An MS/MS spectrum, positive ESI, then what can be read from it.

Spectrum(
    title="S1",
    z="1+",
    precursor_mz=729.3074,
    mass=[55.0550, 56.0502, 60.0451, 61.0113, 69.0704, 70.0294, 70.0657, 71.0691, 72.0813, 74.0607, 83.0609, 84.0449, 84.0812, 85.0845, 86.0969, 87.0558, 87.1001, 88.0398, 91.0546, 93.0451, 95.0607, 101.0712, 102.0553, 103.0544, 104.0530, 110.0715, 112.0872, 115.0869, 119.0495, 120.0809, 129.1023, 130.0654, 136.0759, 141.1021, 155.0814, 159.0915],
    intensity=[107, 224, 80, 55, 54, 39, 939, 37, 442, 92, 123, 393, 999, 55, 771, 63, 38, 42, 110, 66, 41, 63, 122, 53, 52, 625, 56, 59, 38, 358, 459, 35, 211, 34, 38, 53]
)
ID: Small ions: 86.0969 C5H12N+, 84.0812 C5H10N+, 84.0449 C4H6NO+, 72.0813 C4H10N+, 70.0657 C4H8N+. Possible markers: 86.0969 (leucine or isoleucine immonium), 84.0812 (lysine or pipecolate immonium), 84.0449 (glutamate or glutamine fragment). Observed at 364 s.

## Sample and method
Source: Golden Syrian hamster
Acquired on: Q Exactive Plus
Study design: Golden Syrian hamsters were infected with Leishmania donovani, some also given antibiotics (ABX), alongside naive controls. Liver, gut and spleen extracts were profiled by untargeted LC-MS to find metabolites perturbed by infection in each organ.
Sample: health: uninfected; treatment: antibiotics; material: liver; method: C8 column, positive mode, Q Exactive Plus
Title: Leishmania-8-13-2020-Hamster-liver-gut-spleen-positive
